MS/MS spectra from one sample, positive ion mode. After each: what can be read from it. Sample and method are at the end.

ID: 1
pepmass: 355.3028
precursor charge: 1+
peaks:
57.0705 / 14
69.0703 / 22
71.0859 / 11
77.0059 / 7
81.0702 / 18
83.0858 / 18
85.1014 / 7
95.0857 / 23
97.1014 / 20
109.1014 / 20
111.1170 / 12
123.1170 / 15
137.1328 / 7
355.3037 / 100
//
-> By mass alone: 137.1328 C10H17+, 123.1170 C9H15+, 111.1170 C8H15+, 109.1014 C8H13+, 97.1014 C7H13+, 95.0857 C7H11+, 85.1014 C6H13+, 83.0858 C6H11+, 81.0702 C6H9+, 71.0859 C5H11+, 69.0703 C5H9+, 57.0705 C4H9+. Retention 6.0 min.

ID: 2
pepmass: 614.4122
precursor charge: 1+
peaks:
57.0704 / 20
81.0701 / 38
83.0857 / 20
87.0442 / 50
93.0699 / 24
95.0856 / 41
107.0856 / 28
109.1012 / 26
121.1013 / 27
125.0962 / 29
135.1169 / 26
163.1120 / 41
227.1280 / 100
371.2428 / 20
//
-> By mass alone: 163.1120 C11H15O+, 135.1169 C10H15+, 109.1012 C8H13+, 107.0856 C8H11+, 95.0856 C7H11+, 93.0699 C7H9+, 87.0442 C4H7O2+, 83.0857 C6H11+, 81.0701 C6H9+, 57.0704 C4H9+. Retention 5.4 min.

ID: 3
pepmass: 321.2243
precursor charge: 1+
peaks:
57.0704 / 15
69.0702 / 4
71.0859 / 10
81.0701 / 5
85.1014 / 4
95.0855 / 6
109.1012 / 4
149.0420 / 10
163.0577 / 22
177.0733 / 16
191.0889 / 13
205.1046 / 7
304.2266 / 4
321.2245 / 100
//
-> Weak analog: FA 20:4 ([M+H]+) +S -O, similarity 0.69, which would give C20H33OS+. Ranked ion formulas (unconfirmed): C20H33OS+ 0.86. If C20H33OS+: peaks explained: 205.1046 C13H17S+, 191.0889 C12H15S+, 177.0733 C11H13S+, 163.0577 C10H11S+, 149.0420 C9H9S+, 109.1012 C8H13+, 95.0855 C7H11+, 85.1014 C6H13+, 81.0701 C6H9+, 71.0859 C5H11+, 69.0702 C5H9+, 57.0704 C4H9+. Retention 5.6 min.

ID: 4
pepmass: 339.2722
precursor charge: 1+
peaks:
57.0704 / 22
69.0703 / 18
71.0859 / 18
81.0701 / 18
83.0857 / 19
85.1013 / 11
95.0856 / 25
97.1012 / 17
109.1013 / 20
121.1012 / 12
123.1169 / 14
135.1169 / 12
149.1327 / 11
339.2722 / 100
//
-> Ranked ion formulas (unconfirmed): C21H39OS+ 0.73. If C21H39OS+: main product ions: 149.1327 C11H17+, 135.1169 C10H15+, 123.1169 C9H15+, 109.1013 C8H13+, 97.1012 C7H13+, 95.0856 C7H11+, 85.1013 C6H13+, 83.0857 C6H11+, 81.0701 C6H9+, 71.0859 C5H11+, 69.0703 C5H9+, 57.0704 C4H9+. Retention 5.7 min.

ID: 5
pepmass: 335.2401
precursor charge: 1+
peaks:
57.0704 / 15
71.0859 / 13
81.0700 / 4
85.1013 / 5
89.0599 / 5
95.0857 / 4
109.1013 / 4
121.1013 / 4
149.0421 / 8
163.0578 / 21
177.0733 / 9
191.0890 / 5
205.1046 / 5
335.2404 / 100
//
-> Ranked ion formulas (unconfirmed): C21H35OS+ 0.81. If C21H35OS+: fragment formulas: 205.1046 C13H17S+, 191.0890 C12H15S+, 177.0733 C11H13S+, 163.0578 C10H11S+, 149.0421 C9H9S+, 109.1013 C8H13+, 95.0857 C7H11+, 85.1013 C6H13+, 81.0700 C6H9+, 71.0859 C5H11+, 57.0704 C4H9+. Retention 5.6 min.

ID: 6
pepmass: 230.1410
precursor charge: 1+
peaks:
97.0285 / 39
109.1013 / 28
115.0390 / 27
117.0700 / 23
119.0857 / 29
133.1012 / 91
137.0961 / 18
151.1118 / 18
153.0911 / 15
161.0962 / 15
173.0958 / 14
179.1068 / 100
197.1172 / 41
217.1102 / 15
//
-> By mass alone: 109.1013 C8H13+. Retention 2.0 min.

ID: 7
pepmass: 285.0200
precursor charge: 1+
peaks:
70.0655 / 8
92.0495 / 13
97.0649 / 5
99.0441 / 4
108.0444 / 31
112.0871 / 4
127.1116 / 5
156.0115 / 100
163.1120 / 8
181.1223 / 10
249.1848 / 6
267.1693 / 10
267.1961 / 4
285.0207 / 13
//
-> [M+H]+ of C10H9ClN4O2S; best candidate, uncertain: Sulfachloropyridazine, Nc1ccc(S(=O)(=O)Nc2ccc(Cl)nn2)cc1. Estimated probability 0.58. Retention 2.5 min.
Annotated peaks: 70.0655 C4H8N+ | 92.0495 C6H6N+ | 97.0649 C6H9O+ | 99.0441 C5H7O2+ | 108.0444 C6H6NO+ | 156.0115 C6H6NO2S+ | 285.0207 C10H10ClN4O2S+ precursor
Structure candidates for C10H9ClN4O2S [M+H]+, most likely first: Sulfachloropyridazine, Nc1ccc(S(=O)(=O)Nc2ccc(Cl)nn2)cc1, p=58% | Sulfaclozine, Nc1ccc(S(=O)(=O)Nc2cncc(Cl)n2)cc1, p=34% | something else, p=8%

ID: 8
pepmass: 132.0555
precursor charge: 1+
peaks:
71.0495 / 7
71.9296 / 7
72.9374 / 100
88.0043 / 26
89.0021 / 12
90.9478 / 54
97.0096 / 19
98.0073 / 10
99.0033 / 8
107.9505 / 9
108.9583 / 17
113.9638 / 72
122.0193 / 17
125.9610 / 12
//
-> Composition C7H6N3+; not identified further. A better scan would help confirm this. Some main peaks are unassigned, so the spectrum may be mixed. Retention 0.5 min.

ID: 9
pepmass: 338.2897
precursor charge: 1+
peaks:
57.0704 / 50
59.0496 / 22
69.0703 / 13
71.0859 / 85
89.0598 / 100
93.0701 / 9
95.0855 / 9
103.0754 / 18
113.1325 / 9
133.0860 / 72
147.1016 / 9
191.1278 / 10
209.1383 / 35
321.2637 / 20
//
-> C17H40NO5+; most likely C17H36O5 as [M+NH4]+. No structure assigned. Estimated probability 0.74. Retention 4.9 min.
Annotated peaks: 57.0704 C4H9+ | 59.0496 C3H7O+ | 69.0703 C5H9+ | 71.0859 C5H11+ | 93.0701 C7H9+ | 95.0855 C7H11+ | 103.0754 C5H11O2+ | 113.1325 C8H17+ | 147.1016 C7H15O3+ | 209.1383 C9H21O5+ | 321.2637 C17H37O5+ loss of NH3

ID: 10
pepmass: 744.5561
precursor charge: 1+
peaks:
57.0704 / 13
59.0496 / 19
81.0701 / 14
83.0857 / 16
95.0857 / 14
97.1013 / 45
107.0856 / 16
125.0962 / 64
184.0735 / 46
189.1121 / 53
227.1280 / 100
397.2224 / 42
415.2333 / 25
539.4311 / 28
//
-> Ranked ion formulas (unconfirmed): C41H79NO8P+ 0.35. By mass alone: 107.0856 C8H11+, 97.1013 C7H13+, 95.0857 C7H11+, 83.0857 C6H11+, 81.0701 C6H9+, 59.0496 C3H7O+, 57.0704 C4H9+. Retention 6.4 min.

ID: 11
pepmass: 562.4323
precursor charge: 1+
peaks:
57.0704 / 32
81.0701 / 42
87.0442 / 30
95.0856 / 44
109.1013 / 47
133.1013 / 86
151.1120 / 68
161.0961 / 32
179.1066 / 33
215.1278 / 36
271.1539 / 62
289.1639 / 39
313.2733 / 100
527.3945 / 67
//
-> Tentative composition C30H60NO8+. Retention 5.7 min.
Annotated peaks: 57.0704 C4H9+ | 81.0701 C6H9+ | 87.0442 C4H7O2+ | 95.0856 C7H11+ | 109.1013 C8H13+ | 151.1120 C10H15O+ | 161.0961 C11H13O+ | 179.1066 C11H15O2+ | 215.1278 C11H19O4+ | 271.1539 C14H23O5+ | 289.1639 C14H25O6+ | 313.2733 C19H37O3+ | 527.3945 C30H55O7+ loss of H2O + NH3

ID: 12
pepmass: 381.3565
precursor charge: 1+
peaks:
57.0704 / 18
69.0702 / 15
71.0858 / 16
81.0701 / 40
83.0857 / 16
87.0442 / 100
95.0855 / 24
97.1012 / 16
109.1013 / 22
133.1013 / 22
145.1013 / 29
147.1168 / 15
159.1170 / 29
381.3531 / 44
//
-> By mass alone: 159.1170 C12H15+, 147.1168 C11H15+, 145.1013 C11H13+, 109.1013 C8H13+, 97.1012 C7H13+, 95.0855 C7H11+, 87.0442 C4H7O2+, 83.0857 C6H11+, 81.0701 C6H9+, 71.0858 C5H11+, 69.0702 C5H9+, 57.0704 C4H9+. Retention 6.1 min.

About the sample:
Organism: Homo sapiens
Instrument: Q Exactive
Sample: method: C18 positive ESI, Q Exactive; extract: ethanol-water (9:1); clinical group: healthy; material: anal region
Data set: Amerindians UrbanizationGradient
Tags: feces, urine, skin, urban
